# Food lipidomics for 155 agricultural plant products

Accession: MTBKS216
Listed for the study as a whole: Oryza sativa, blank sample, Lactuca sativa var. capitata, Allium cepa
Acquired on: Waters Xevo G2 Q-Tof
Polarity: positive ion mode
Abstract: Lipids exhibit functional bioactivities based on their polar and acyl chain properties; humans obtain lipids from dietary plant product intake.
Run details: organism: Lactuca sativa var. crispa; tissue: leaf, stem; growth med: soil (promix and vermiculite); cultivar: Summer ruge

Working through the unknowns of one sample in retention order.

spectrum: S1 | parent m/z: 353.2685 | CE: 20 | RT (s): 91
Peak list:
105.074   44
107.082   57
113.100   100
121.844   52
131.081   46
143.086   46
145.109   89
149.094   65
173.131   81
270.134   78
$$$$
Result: Ion formula C21H37O4+; adduct and structure open. This scan alone may not settle the call. Much of the strong signal is not assigned to this ion.

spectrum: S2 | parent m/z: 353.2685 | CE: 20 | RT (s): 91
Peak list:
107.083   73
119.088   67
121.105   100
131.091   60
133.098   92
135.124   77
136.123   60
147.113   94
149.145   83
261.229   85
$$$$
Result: Ion formula C21H37O4+; adduct and structure open. This scan alone may not settle the call. Much of the strong signal is not assigned to this ion.

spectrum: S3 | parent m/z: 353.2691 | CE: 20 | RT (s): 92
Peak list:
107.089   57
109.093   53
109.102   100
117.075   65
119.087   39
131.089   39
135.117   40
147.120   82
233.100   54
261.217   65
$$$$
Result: Best ion formula, uncertain: C21H37O4+. Much of the strong signal is not assigned to this ion.

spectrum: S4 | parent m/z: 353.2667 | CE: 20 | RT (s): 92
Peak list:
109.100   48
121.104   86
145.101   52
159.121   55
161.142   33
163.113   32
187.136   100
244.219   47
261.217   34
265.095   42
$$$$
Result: Ion formula C21H37O4+; adduct and structure open. This scan alone may not settle the call. Much of the strong signal is not assigned to this ion.

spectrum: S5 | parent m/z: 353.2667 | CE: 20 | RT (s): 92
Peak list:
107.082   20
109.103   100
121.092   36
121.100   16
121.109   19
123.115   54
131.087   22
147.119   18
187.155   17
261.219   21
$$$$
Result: Ion formula C21H37O4+; adduct and structure open. This scan alone may not settle the call. Much of the strong signal is not assigned to this ion.

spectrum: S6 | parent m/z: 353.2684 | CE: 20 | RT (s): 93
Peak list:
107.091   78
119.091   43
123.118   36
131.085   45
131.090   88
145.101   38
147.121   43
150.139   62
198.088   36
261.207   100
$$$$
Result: Ion formula C21H37O4+; adduct and structure open. This scan alone may not settle the call. Much of the strong signal is not assigned to this ion.

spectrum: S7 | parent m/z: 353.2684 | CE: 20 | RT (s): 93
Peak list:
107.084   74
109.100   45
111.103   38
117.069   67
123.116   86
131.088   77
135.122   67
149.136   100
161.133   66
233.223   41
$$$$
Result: Ion formula C21H37O4+; adduct and structure open. This scan alone may not settle the call. Much of the strong signal is not assigned to this ion.

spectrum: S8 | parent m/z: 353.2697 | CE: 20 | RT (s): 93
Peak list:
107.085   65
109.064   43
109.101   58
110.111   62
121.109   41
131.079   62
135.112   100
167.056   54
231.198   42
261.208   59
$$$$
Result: Ion formula C21H37O4+; adduct and structure open. This scan alone may not settle the call. Much of the strong signal is not assigned to this ion.

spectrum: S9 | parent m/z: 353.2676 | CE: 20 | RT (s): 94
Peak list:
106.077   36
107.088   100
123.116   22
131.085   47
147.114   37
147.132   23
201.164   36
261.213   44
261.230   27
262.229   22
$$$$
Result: Ion formula C21H37O4+; adduct and structure open. This scan alone may not settle the call. Much of the strong signal is not assigned to this ion.

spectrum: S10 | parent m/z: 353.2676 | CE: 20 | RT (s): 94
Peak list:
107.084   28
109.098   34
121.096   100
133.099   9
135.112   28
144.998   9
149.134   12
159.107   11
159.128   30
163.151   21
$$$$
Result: Best ion formula, uncertain: C21H37O4+. Much of the strong signal is not assigned to this ion.

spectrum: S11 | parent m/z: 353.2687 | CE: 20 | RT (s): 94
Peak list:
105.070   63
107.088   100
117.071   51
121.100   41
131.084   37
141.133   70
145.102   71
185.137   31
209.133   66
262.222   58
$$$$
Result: Best ion formula, uncertain: C21H37O4+. Much of the strong signal is not assigned to this ion.

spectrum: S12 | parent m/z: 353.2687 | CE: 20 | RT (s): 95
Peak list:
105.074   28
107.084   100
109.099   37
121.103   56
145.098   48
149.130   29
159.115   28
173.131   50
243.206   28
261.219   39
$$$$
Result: Ion formula C21H37O4+; adduct and structure open. Much of the strong signal is not assigned to this ion.

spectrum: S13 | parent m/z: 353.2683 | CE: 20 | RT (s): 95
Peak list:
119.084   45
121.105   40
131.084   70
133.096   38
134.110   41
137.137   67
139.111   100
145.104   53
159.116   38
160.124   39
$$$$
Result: Ion C21H37O4+, likely [M+H]+ of C21H36O4; structure open. This scan alone may not settle the call. (p = 0.77).
Assigned peaks: m/z 119.084 C9H11+; m/z 131.084 C10H11+; m/z 139.111 C9H15O+; m/z 159.116 C12H15+

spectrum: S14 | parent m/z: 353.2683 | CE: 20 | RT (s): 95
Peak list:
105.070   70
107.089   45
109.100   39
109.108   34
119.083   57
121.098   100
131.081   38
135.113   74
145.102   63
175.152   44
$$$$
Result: Ion formula C21H37O4+; adduct and structure open. This scan alone may not settle the call. Much of the strong signal is not assigned to this ion.

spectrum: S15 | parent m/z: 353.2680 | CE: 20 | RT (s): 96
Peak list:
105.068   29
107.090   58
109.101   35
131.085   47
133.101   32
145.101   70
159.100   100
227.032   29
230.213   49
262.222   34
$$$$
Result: Best ion formula, uncertain: C21H37O4+. This scan alone may not settle the call. (p = 0.87).
Assigned peaks: m/z 105.068 C8H9+; m/z 109.101 C8H13+; m/z 131.085 C10H11+; m/z 133.101 C10H13+; m/z 145.101 C11H13+; m/z 159.100 C8H15O3+

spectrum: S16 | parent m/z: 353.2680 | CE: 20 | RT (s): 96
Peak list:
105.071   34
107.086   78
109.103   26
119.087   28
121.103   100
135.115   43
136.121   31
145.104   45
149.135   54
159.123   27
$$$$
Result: Best ion formula, uncertain: C21H37O4+. (p = 0.86).
Assigned peaks: m/z 105.071 C8H9+; m/z 107.086 C8H11+; m/z 109.103 C8H13+; m/z 119.087 C9H11+; m/z 121.103 C9H13+; m/z 135.115 C10H15+

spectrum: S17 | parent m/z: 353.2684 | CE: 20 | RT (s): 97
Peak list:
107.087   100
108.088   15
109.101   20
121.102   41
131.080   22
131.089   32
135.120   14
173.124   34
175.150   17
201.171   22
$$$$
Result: Best ion formula, uncertain: C21H37O4+. This scan alone may not settle the call. Much of the strong signal is not assigned to this ion.

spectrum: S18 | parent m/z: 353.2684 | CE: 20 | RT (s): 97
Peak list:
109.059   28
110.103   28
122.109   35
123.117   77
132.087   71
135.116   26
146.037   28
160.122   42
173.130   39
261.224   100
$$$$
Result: Best ion formula, uncertain: C21H37O4+. Much of the strong signal is not assigned to this ion.

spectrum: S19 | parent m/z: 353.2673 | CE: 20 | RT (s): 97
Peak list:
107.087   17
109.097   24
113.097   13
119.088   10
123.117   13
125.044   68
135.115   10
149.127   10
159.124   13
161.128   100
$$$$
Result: Best ion formula, uncertain: C21H37O4+. This scan alone may not settle the call. Much of the strong signal is not assigned to this ion.

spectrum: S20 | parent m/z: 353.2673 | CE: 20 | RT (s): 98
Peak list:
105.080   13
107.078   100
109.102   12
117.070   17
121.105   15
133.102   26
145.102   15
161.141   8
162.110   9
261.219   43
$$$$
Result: Best ion formula, uncertain: C21H37O4+. This scan alone may not settle the call. Much of the strong signal is not assigned to this ion.

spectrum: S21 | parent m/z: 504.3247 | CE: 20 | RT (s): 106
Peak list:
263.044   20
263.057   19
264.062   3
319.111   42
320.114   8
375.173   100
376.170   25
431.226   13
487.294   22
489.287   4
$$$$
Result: Best ion formula, uncertain: C29H47NO4P+. (p = 0.75).
Assigned peaks: m/z 263.044 C13H12O4P+; m/z 319.111 C17H20O4P+; m/z 375.173 C21H28O4P+; m/z 376.170 C20H27NO4P+; m/z 487.294 C29H44O4P+ loss of NH3

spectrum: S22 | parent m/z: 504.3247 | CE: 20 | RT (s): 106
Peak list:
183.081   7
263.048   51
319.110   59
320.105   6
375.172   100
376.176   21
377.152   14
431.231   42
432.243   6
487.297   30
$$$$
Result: [M+NH4]+ of C29H43O4P; best candidate, uncertain: CC(C)(C)c1cc2c(c(C(C)(C)C)c1)OP(=O)(O)Oc1c(cc(C(C)(C)C)cc1C(C)(C)C)C2. (p = 0.61).
Structure candidates for C29H43O4P [M+NH4]+, most likely first: 0.61 CC(C)(C)c1cc2c(c(C(C)(C)C)c1)OP(=O)(O)Oc1c(cc(C(C)(C)C)cc1C(C)(C)C)C2; 0.39 not listed
Assigned peaks: m/z 183.081 C13H11O+; m/z 319.110 C17H20O4P+; m/z 320.105 C16H19NO4P+; m/z 375.172 C21H28O4P+; m/z 431.231 C25H36O4P+ loss of C4H11N; m/z 487.297 C29H44O4P+ loss of NH3

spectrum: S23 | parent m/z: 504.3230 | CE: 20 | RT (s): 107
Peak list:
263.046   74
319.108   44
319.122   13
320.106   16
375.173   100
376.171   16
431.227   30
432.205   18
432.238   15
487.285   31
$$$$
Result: Best ion formula, uncertain: C29H47NO4P+. (p = 0.62).
Structure candidates for C29H43O4P [M+NH4]+, most likely first: 0.49 CC(C)(C)c1cc2c(c(C(C)(C)C)c1)OP(=O)(O)Oc1c(cc(C(C)(C)C)cc1C(C)(C)C)C2; 0.51 not listed
Assigned peaks: m/z 263.046 C13H12O4P+; m/z 319.108 C17H20O4P+; m/z 320.106 C16H19NO4P+; m/z 375.173 C21H28O4P+; m/z 376.171 C20H27NO4P+

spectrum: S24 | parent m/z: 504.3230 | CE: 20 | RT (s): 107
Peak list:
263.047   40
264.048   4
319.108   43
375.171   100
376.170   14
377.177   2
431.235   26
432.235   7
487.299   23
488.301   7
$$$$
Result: [M+NH4]+ of C29H43O4P; best candidate, uncertain: CC(C)(C)c1cc2c(c(C(C)(C)C)c1)OP(=O)(O)Oc1c(cc(C(C)(C)C)cc1C(C)(C)C)C2. (p = 0.62).
Structure candidates for C29H43O4P [M+NH4]+, most likely first: 0.62 CC(C)(C)c1cc2c(c(C(C)(C)C)c1)OP(=O)(O)Oc1c(cc(C(C)(C)C)cc1C(C)(C)C)C2; 0.38 not listed
Assigned peaks: m/z 319.108 C17H20O4P+; m/z 375.171 C21H28O4P+; m/z 376.170 C20H27NO4P+; m/z 431.235 C25H36O4P+ loss of C4H11N; m/z 487.299 C29H44O4P+ loss of NH3

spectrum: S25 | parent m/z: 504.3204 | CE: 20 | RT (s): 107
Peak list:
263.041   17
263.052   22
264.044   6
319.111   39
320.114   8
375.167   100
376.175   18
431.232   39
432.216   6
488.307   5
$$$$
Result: Best ion formula, uncertain: C29H47NO4P+. Much of the strong signal is not assigned to this ion.

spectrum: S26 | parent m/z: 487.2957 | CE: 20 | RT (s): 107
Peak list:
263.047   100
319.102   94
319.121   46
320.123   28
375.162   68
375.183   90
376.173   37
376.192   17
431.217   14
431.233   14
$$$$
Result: Best ion formula, uncertain: C29H44O4P+. This scan alone may not settle the call. Much of the strong signal is not assigned to this ion.

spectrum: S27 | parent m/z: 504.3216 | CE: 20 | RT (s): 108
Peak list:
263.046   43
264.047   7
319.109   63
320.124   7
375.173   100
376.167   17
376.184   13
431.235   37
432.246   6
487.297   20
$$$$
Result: [M+NH4]+ of C29H43O4P; best candidate, uncertain: CC(C)(C)c1cc2c(c(C(C)(C)C)c1)OP(=O)(O)Oc1c(cc(C(C)(C)C)cc1C(C)(C)C)C2. (p = 0.61).
Structure candidates for C29H43O4P [M+NH4]+, most likely first: 0.61 CC(C)(C)c1cc2c(c(C(C)(C)C)c1)OP(=O)(O)Oc1c(cc(C(C)(C)C)cc1C(C)(C)C)C2; 0.39 not listed
Assigned peaks: m/z 319.109 C17H20O4P+; m/z 375.173 C21H28O4P+; m/z 376.167 C20H27NO4P+; m/z 431.235 C25H36O4P+ loss of C4H11N; m/z 487.297 C29H44O4P+ loss of NH3

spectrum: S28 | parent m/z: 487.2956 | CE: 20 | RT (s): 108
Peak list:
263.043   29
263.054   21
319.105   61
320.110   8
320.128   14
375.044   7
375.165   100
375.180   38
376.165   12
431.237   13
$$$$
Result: Best ion formula, uncertain: C29H44O4P+. This scan alone may not settle the call. Much of the strong signal is not assigned to this ion.

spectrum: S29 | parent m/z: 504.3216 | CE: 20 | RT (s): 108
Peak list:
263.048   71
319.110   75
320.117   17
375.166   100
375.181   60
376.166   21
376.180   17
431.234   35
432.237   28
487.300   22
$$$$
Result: Best ion formula, uncertain: C29H47NO4P+.

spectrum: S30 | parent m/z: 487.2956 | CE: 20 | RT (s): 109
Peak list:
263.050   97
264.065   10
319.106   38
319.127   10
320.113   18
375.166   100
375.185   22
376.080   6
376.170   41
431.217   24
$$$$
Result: Best ion formula, uncertain: C29H44O4P+. Another ion of the same compound would help confirm this. Much of the strong signal is not assigned to this ion.
